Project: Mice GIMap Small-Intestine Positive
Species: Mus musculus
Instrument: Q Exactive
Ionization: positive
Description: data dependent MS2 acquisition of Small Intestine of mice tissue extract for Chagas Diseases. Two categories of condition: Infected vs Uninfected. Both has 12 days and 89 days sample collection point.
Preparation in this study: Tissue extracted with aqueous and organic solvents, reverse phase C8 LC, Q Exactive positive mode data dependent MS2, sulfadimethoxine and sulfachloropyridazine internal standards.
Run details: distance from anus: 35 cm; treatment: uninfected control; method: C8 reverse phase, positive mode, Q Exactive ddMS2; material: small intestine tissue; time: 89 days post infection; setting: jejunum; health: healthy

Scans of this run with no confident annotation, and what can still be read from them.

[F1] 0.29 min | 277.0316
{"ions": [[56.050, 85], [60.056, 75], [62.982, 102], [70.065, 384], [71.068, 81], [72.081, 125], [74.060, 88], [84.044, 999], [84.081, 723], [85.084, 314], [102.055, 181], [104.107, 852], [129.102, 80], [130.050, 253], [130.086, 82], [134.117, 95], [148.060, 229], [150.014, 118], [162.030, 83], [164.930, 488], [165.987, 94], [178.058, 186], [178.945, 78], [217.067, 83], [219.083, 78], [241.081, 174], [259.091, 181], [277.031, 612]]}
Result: Likely inorganic or metal-containing ion. This scan alone may not settle the call.

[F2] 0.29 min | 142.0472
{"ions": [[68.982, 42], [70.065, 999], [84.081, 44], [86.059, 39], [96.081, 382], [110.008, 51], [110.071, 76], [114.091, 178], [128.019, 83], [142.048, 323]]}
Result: Tentative composition C4H9NNaO3+.
Ranked candidates for C4H9NO3 [M+Na]+: threonine, CC(O)C(N)C(=O)O 0.23; other 0.77

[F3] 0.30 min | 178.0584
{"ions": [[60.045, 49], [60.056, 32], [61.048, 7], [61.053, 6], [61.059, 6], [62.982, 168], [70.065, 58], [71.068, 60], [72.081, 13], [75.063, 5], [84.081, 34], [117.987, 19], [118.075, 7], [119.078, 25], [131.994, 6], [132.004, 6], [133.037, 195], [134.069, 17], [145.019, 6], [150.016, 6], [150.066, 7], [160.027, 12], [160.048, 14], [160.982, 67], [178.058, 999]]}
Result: [M+Na]+ of C6H9N3O2: histidine, NC(Cc1c[nH]cn1)C(=O)O.

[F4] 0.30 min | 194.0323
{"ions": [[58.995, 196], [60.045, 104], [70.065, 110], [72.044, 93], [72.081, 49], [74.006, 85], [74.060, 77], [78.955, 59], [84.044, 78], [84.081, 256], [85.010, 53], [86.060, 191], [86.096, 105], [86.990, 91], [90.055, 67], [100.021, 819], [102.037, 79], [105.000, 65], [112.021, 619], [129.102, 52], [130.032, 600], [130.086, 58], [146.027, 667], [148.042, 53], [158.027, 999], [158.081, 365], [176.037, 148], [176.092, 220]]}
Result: Tentative composition C6H9KN3O2+. This ion alone may not settle the call. Some main peaks are unassigned, so the spectrum may be mixed.

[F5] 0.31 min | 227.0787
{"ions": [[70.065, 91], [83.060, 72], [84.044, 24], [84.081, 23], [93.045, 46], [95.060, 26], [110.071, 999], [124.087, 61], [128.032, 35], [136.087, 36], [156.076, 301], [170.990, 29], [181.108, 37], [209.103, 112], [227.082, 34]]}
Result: Ion formula C11H12N2NaO2+; adduct and structure open. This ion alone may not settle the call.

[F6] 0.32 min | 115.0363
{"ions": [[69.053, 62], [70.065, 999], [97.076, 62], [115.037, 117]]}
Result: No annotation.

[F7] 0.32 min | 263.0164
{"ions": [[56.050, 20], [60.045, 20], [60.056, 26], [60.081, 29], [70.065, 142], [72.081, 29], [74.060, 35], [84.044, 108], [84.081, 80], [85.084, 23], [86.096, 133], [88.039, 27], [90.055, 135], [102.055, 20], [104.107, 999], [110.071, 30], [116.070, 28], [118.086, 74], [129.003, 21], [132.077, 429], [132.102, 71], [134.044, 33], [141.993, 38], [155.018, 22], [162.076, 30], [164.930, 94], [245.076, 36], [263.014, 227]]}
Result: Low-mass fragments fit 84.044 C4H6NO+.

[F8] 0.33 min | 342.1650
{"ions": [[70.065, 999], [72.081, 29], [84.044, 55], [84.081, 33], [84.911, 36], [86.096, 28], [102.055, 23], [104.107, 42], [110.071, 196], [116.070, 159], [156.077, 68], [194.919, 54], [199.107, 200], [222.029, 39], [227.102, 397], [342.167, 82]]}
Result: Likely Pro-Glu-Pro, O=C(O)CCC(NC(=O)C1CCCN1)C(=O)N1CCCC1C(=O)O or a close isomer (C15H23N3O6, [M+H]+). Class: Polypeptides.
Ranked candidates for C15H23N3O6 [M+H]+: Pro-Glu-Pro, O=C(O)CCC(NC(=O)C1CCCN1)C(=O)N1CCCC1C(=O)O 0.72; other 0.28
Assigned peaks: 70.065: C4H8N+; 84.044: C4H6NO+; 104.107: C5H14NO+; 110.071: C5H8N3+; 116.070: C5H10NO2+; 156.077: C6H10N3O2+; 199.107: C9H15N2O3+; 227.102: C10H15N2O4+; 342.167: precursor

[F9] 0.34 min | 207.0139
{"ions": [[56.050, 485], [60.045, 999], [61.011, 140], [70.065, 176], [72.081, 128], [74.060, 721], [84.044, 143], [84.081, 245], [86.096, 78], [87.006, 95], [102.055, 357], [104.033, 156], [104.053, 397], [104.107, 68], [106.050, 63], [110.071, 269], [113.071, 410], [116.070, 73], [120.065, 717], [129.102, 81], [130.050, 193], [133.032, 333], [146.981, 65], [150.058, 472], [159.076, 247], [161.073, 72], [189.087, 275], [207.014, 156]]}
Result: Tentative composition C5H9KN2NaO3+. This ion alone may not settle the call.
Assigned peaks: 56.050: C3H6N+; 60.045: C2H6NO+; 70.065: C4H8N+; 74.060: C3H8NO+; 84.044: C4H6NO+; 102.055: C4H8NO2+; 106.050: C3H8NO3+; 146.981: C4H5KNaO2+ (CH4N2O lost); 207.014: precursor

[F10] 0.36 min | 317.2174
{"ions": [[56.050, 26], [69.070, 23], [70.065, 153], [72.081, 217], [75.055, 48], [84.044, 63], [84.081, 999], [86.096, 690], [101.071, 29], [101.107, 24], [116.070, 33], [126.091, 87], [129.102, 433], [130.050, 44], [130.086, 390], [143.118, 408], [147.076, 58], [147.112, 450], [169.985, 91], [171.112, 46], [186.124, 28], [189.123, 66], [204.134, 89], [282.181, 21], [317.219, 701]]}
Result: [M+H]+ of C14H28N4O4; a weak lead is isoleucylglycyllysine, CCC(C)C(N)C(=O)NCC(=O)NC(CCCCN)C(=O)O or something close to it. Class: Polypeptides.
Ranked candidates for C14H28N4O4 [M+H]+: leucylglycyllysine, CC(C)CC(N)C(=O)NCC(=O)NC(CCCCN)C(=O)O 0.09; isoleucylglycyllysine, CCC(C)C(N)C(=O)NCC(=O)NC(CCCCN)C(=O)O 0.07; glycylisoleucyllysine, CCC(C)C(NC(=O)CN)C(=O)NC(CCCCN)C(=O)O 0.04; other 0.80
Assigned peaks: 70.065: C4H8N+; 72.081: C4H10N+; 75.055: C2H7N2O+; 84.044: C4H6NO+; 84.081: C5H10N+; 86.096: C5H12N+; 126.091: C7H12NO+; 129.102: C6H13N2O+; 130.050: C5H8NO3+; 130.086: C6H12NO2+; 143.118: C7H15N2O+; 147.076: C5H11N2O3+; 147.112: C6H15N2O2+; 171.112: C8H15N2O2+; 189.123: C8H17N2O3+; 204.134: C8H18N3O3+; 317.219: precursor

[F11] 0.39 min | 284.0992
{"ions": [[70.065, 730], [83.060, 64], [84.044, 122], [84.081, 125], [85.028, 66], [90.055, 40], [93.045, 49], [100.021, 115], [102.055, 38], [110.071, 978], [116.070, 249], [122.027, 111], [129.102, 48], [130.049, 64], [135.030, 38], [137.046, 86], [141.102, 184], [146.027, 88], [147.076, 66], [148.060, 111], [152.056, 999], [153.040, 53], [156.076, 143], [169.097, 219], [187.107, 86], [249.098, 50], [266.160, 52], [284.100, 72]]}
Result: Tentative composition C10H14N5O5+. This scan alone may not settle the call.
Ranked candidates for C10H13N5O5 [M+H]+: Nc1nc2c(ncn2CC2OC(O)C(O)C2O)c(=O)[nH]1 0.04; Nc1nc2c(ncn2C2(O)CC(O)C(CO)O2)c(=O)[nH]1 0.03; O=c1[nH]c(NC2OC(CO)C(O)C2O)nc2nc[nH]c12 0.03; Crotonoside, Nc1nc(O)nc2c1ncn2C1OC(CO)C(O)C1O 0.03; other 0.87
Assigned peaks: 70.065: C4H8N+; 83.060: C4H7N2+; 84.044: C4H6NO+; 84.081: C5H10N+; 85.028: C4H5O2+; 90.055: C3H8NO2+; 93.045: C5H5N2+; 110.071: C5H8N3+; 116.070: C5H10NO2+; 130.049: C5H8NO3+; 137.046: C5H5N4O+; 141.102: C7H13N2O+; 147.076: C5H11N2O3+; 148.060: C5H10NO4+; 152.056: C5H6N5O+; 153.040: C5H5N4O2+; 156.076: C6H10N3O2+; 169.097: C8H13N2O2+; 284.100: precursor

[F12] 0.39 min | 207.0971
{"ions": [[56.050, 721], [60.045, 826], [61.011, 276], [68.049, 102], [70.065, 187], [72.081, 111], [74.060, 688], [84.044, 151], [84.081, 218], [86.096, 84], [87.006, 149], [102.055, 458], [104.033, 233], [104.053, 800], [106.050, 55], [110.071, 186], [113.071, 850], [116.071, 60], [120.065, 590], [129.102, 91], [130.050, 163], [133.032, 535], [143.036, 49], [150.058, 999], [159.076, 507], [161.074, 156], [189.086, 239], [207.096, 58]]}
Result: Ion formula C7H15N2O5+; adduct and structure open. Class: Carboxylic acids and derivatives.
Assigned peaks: 56.050: C3H6N+; 60.045: C2H6NO+; 68.049: C4H6N+; 70.065: C4H8N+; 72.081: C4H10N+; 74.060: C3H8NO+; 84.044: C4H6NO+; 84.081: C5H10N+; 86.096: C5H12N+; 102.055: C4H8NO2+; 106.050: C3H8NO3+; 113.071: C5H9N2O+ (C2H6O4 lost); 116.071: C5H10NO2+ (C2H5NO3 lost); 120.065: C4H10NO3+ (C3H5NO2 lost); 129.102: C6H13N2O+ (CH2O4 lost); 130.050: C5H8NO3+ (C2H7NO2 lost); 159.076: C6H11N2O3+ (CH4O2 lost); 189.086: C7H13N2O4+ (H2O lost); 207.096: precursor

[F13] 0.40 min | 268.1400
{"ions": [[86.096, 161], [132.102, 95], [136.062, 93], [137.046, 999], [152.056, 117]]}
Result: Likely formula C11H17N5O3 ([M+H]+, ion C11H18N5O3+). Class: Carboxylic acids and derivatives.
Assigned peaks: 86.096: C5H12N+; 132.102: C6H14NO2+; 136.062: C5H6N5+; 137.046: C5H5N4O+; 152.056: C5H6N5O+

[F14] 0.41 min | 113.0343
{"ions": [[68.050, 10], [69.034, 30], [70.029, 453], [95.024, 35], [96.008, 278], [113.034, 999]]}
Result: [M+H]+ of C4H4N2O2; a weak lead is Uracil, O=c1cc[nH]c(=O)[nH]1 or something close to it. Class: Diazines.
Ranked candidates for C4H4N2O2 [M+H]+: Uracil, O=c1cc[nH]c(=O)[nH]1 0.39; other 0.61
Assigned peaks: 70.029: C3H4NO+ (HNCO lost); 95.024: C4H3N2O+ (H2O lost); 96.008: C4H2NO2+ (NH3 lost); 113.034: precursor

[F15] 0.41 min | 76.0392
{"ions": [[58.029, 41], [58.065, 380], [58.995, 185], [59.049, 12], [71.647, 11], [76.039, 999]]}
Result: Likely formula C2H5NO2 ([M+H]+, ion C2H6NO2+).

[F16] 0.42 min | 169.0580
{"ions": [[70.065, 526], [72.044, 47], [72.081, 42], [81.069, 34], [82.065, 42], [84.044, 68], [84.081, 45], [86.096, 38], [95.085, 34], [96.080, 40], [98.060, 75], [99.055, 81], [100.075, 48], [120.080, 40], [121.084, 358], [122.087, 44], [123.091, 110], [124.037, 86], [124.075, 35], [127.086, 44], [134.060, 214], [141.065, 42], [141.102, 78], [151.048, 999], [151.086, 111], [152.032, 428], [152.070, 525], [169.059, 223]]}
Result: [M+Na]+ of C5H10N2O3; best candidate, uncertain: Glutamine, NC(=O)CCC(N)C(=O)O. Class: Carboxylic acids and derivatives.
Ranked candidates for C5H10N2O3 [M+Na]+: Glutamine, NC(=O)CCC(N)C(=O)O 0.53; Isoglutamine, NC(=O)C(N)CCC(=O)O 0.05; other 0.42
Assigned peaks: 70.065: C4H8N+ (CH2NNaO3 lost); 72.044: C3H6NO+ (C2H4NNaO2 lost); 72.081: C4H10N+ (CNNaO3 lost); 82.065: C5H8N+ (H2NNaO3 lost); 84.044: C4H6NO+ (CH4NNaO2 lost); 98.060: C5H8NO+ (H2NNaO2 lost); 99.055: C4H7N2O+ (CH3NaO2 lost); 100.075: C5H10NO+ (NNaO2 lost); 124.037: C4H7NNaO2+ (CH3NO lost); 151.048: C5H8N2NaO2+ (H2O lost); 152.032: C5H7NNaO3+ (NH3 lost); 169.059: precursor

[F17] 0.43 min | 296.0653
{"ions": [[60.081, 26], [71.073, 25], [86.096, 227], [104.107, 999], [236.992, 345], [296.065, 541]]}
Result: Likely Glycero-3-phosphocholine, C[N+](C)(C)CCOP(=O)([O-])OCC(O)CO (C8H20NO6P, [M+K]+). Class: Glycerophospholipids.
Ranked candidates for C8H20NO6P [M+K]+: Glycero-3-phosphocholine, C[N+](C)(C)CCOP(=O)([O-])OCC(O)CO 0.87; other 0.13
Assigned peaks: 86.096: C5H12N+; 104.107: C5H14NO+ choline; 236.992: C5H11KO6P+ from *CCOP(=O)([O-])OCC(O)CO; 296.065: precursor

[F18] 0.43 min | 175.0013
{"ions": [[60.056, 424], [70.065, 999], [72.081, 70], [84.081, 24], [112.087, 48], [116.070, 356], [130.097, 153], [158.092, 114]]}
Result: Tentative composition C5H4KN4O+. This ion alone may not settle the call. Some main peaks are unassigned, so the spectrum may be mixed.

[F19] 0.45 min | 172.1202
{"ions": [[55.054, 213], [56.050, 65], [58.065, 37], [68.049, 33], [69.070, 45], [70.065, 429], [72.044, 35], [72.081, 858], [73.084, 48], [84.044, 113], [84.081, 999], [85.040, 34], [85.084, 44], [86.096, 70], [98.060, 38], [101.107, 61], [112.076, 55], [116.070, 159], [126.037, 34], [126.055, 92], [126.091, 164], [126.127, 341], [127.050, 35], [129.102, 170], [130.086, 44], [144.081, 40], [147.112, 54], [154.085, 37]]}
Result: Low-mass fragments fit 129.102 C6H13N2O+, 126.127 C8H16N+, 126.091 C7H12NO+, 116.070 C5H10NO2+, 112.076 C6H10NO+, 101.107 C5H13N2+.
